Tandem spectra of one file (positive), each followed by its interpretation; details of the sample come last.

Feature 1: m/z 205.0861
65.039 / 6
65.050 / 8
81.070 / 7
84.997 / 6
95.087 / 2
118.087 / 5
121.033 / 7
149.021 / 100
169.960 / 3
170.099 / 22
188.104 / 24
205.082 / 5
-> The ion is C12H13O3+. Some main peaks are unassigned, so the spectrum may be mixed. It comes off at 1.1 min.

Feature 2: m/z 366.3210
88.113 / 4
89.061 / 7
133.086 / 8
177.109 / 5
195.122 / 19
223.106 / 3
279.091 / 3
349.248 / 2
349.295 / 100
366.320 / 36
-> Tentatively 2-[2-[2-(2-undecoxyethoxy)ethoxy]ethoxy]ethanol, CCCCCCCCCCCOCCOCCOCCOCCO or a related isomer (C19H40O5, [M+NH4]+). Likely class: Organooxygen compounds. It comes off at 1.4 min.
Peak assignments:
m/z 195.122 C8H19O5+ (C11H25N lost)
m/z 349.295 C19H41O5+ (NH3 lost)
m/z 366.320 C19H44NO5+ (precursor)
Chance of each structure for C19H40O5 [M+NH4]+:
2-[2-[2-(2-undecoxyethoxy)ethoxy]ethoxy]ethanol, CCCCCCCCCCCOCCOCCOCCOCCO: 0.54
2-[2-[2-[2-(8-methyldecoxy)ethoxy]ethoxy]ethoxy]ethanol, CCC(C)CCCCCCCOCCOCCOCCOCCO: 0.03
2-[2-[2-[2-(3-methyldecoxy)ethoxy]ethoxy]ethoxy]ethanol, CCCCCCCC(C)CCOCCOCCOCCOCCO: 0.03
other: 0.40

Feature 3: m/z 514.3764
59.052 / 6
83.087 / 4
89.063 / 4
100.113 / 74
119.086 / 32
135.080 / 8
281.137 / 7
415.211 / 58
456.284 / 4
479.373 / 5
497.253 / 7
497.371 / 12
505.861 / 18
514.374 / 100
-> Low-mass fragments fit 119.086 C9H11+, 100.113 C6H14N+, 83.087 C6H11+. It comes off at 1.0 min.

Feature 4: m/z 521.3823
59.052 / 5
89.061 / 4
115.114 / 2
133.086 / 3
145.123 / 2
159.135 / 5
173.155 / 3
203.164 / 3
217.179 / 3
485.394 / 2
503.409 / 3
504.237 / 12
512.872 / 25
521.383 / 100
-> Low-mass fragments fit 173.155 C10H21O2+, 145.123 C8H17O2+, 89.061 C4H9O2+. It comes off at 1.1 min.

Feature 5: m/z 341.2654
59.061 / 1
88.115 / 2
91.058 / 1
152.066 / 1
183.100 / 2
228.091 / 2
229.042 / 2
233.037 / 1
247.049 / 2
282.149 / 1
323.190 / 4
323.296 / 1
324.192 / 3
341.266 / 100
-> The ion is C18H38NaO4+. This ion alone may not settle the call. It comes off at 1.9 min.

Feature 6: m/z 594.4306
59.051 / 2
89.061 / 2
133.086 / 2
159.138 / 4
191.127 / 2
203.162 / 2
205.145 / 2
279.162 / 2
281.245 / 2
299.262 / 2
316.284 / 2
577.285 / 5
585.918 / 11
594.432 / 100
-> Low-mass fragments fit 89.061 C4H9O2+. It comes off at 1.1 min.

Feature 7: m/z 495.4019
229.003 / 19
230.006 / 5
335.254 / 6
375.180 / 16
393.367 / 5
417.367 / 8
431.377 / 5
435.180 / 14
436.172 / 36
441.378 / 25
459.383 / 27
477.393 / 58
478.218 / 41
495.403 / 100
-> Best ion formula, uncertain: C30H55O5+. This scan alone may not settle the call. It comes off at 1.6 min.

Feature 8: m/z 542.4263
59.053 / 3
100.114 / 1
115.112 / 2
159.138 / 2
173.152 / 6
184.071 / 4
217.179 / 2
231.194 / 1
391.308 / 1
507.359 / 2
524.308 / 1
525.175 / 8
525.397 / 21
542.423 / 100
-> C27H60NO9+; most likely C27H56O9 as [M+NH4]+. No structure assigned. This scan alone may not settle the call. It comes off at 1.1 min.
Peak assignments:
m/z 115.112 C7H15O+
m/z 159.138 C9H19O2+
m/z 217.179 C12H25O3+
m/z 231.194 C13H27O3+
m/z 525.397 C27H57O9+ (NH3 lost)
m/z 542.423 C27H60NO9+ (precursor)
Chance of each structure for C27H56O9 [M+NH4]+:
CCCCCCCCCCCOCCOCCOCCOCCOCCOCCOCCOCCO: 0.42
other: 0.58

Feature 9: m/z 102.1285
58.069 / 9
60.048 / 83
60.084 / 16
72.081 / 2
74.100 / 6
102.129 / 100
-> Best ion formula, uncertain: C6H16N+. It comes off at 1.1 min.

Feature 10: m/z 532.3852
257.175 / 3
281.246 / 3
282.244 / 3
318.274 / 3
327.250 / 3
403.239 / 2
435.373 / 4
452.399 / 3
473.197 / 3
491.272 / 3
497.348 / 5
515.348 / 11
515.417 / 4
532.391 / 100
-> Mass differences fit H2O + NH3 to 497.348. It comes off at 1.2 min.

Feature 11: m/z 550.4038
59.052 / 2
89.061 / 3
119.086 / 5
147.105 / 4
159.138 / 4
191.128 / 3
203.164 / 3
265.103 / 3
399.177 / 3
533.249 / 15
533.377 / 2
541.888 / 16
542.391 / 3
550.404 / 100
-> Mass differences fit NH3 to 533.377. Low-mass fragments fit 119.086 C9H11+, 89.061 C4H9O2+. It comes off at 1.1 min.

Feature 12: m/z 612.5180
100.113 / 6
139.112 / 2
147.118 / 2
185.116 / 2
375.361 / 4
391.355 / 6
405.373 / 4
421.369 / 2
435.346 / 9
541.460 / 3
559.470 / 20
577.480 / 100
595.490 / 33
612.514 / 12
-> C36H70NO6+; most likely C36H66O6 as [M+NH4]+. No structure assigned. It comes off at 1.9 min.
Peak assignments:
m/z 391.355 C26H47O2+
m/z 405.373 C27H49O2+
m/z 559.470 C36H63O4+ (2 H2O + NH3 lost)
m/z 577.480 C36H65O5+ (H2O + NH3 lost)
m/z 595.490 C36H67O6+ (NH3 lost)
m/z 612.514 C36H70NO6+ (precursor)

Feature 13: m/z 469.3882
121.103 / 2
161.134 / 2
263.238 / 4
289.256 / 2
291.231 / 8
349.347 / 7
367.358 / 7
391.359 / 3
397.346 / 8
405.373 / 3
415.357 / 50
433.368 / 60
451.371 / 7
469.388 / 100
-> C28H53O5+; most likely C28H52O5 as [M+H]+. No structure assigned. It comes off at 1.3 min.
Peak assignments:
m/z 263.238 C18H31O+
m/z 349.347 C24H45O+ (C4H8O4 lost)
m/z 367.358 C24H47O2+ (C4H6O3 lost)
m/z 391.359 C26H47O2+ (C2H6O3 lost)
m/z 397.346 C28H45O+ (H8O4 lost)
m/z 405.373 C27H49O2+ (CH2O2 + H2O lost)
m/z 415.357 C28H47O2+ (3 H2O lost)
m/z 433.368 C28H49O3+ (2 H2O lost)
m/z 469.388 C28H53O5+ (precursor)

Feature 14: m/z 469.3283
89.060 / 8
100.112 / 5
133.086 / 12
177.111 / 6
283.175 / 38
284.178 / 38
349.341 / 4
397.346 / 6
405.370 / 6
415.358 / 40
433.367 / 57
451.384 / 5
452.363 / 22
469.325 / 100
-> Low-mass fragments fit 100.112 C6H14N+, 89.060 C4H9O2+. It comes off at 1.6 min.

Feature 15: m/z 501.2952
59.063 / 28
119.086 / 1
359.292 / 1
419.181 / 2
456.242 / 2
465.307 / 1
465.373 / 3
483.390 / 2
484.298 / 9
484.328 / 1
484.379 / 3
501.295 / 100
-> Best ion formula, uncertain: C28H41N2O6+. This ion alone may not settle the call. It comes off at 1.3 min.

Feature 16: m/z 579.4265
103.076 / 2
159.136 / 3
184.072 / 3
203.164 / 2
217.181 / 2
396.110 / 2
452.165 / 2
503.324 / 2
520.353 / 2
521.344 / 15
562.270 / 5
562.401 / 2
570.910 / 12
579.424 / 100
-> Mass differences fit NH3 to 562.401, C3H9N to 520.353. It comes off at 1.3 min.

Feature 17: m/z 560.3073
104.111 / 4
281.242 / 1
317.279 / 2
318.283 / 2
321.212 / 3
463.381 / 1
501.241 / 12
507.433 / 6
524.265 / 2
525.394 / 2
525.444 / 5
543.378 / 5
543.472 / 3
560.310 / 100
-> Best ion formula, uncertain: C26H52KNO7P+. This scan alone may not settle the call. It comes off at 1.9 min.

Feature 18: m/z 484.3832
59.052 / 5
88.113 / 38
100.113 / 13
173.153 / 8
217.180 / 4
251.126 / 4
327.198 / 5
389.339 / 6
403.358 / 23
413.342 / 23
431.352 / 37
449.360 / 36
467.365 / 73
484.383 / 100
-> Low-mass fragments fit 100.113 C6H14N+, 88.113 C5H14N+. It comes off at 1.0 min.

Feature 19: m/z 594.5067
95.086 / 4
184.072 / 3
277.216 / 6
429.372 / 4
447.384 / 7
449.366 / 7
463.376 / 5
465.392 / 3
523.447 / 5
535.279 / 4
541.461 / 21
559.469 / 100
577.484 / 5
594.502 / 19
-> C36H68NO5+; most likely C36H64O5 as [M+NH4]+. No structure assigned. It comes off at 1.9 min.
Peak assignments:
m/z 277.216 C18H29O2+
m/z 447.384 C29H51O3+ (C7H17NO2 lost)
m/z 449.366 C28H49O4+ (C8H19NO lost)
m/z 463.376 C29H51O4+ (C7H17NO lost)
m/z 541.461 C36H61O3+ (2 H2O + NH3 lost)
m/z 559.469 C36H63O4+ (H2O + NH3 lost)
m/z 577.484 C36H65O5+ (NH3 lost)

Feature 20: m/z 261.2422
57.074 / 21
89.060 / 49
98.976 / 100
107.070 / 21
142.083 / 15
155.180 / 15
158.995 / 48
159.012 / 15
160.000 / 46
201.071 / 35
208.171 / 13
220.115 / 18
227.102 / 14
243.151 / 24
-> Low-mass fragments fit 155.180 C11H23+, 107.070 C4H11O3+, 89.060 C4H9O2+. It comes off at 1.6 min.

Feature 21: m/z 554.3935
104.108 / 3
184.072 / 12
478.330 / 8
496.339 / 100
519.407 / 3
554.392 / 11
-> Ranked ion formulas (unconfirmed): C33H52N3O4+, score 0.10. It comes off at 1.7 min.

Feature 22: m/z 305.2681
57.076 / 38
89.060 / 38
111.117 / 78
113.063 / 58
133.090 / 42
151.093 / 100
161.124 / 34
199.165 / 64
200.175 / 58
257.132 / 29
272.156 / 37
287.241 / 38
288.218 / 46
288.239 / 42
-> Low-mass fragments fit 89.060 C4H9O2+. It comes off at 1.6 min.

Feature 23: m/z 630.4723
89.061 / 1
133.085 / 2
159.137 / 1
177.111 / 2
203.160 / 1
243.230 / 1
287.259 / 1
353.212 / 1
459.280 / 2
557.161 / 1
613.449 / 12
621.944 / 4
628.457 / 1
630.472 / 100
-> Mass differences fit NH3 to 613.449. Low-mass fragments fit 89.061 C4H9O2+. It comes off at 1.3 min.

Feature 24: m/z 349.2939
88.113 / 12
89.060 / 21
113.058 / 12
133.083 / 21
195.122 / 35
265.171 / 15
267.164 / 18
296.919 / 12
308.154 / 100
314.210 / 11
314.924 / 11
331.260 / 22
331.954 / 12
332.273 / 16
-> Low-mass fragments fit 89.060 C4H9O2+, 88.113 C5H14N+. It comes off at 1.5 min.

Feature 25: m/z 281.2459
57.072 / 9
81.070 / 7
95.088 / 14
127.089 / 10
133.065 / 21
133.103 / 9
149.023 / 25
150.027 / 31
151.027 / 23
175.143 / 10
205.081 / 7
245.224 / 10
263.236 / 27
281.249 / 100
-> The ion is C18H33O2+. This scan alone may not settle the call. It comes off at 1.0 min.

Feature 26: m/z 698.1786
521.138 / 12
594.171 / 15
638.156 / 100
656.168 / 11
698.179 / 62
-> Mass differences fit C2H2O to 656.168, C2H4O2 to 638.156. It comes off at 1.3 min.

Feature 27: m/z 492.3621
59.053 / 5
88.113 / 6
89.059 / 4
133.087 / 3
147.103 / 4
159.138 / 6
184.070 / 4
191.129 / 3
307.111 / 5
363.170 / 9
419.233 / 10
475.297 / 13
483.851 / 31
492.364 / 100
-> Low-mass fragments fit 89.059 C4H9O2+, 88.113 C5H14N+. It comes off at 1.0 min.

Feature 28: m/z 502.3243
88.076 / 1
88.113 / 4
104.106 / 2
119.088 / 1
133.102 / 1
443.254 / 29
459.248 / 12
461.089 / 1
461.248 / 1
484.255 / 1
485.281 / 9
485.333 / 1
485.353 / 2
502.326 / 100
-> Probably LPC O-16:1, C24H50NO6P, as [M+Na]+. It comes off at 1.9 min.
Peak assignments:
m/z 88.113 C5H14N+
m/z 104.106 C5H14NO+
m/z 443.254 C21H41NaO6P+ (C3H9N lost)
m/z 502.326 C24H50NNaO6P+ (precursor)

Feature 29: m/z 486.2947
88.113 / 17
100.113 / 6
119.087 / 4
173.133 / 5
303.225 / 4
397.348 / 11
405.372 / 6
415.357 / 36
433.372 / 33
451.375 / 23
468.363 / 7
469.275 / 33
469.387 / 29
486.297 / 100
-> Low-mass fragments fit 173.133 C13H17+, 100.113 C6H14N+, 88.113 C5H14N+. It comes off at 1.0 min.

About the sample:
Organism or sample type: Homo sapiens
Sample metadata: material: postmortem serum; method: positive mode; clinical group: Sudden Infant Death Syndrome
Dataset: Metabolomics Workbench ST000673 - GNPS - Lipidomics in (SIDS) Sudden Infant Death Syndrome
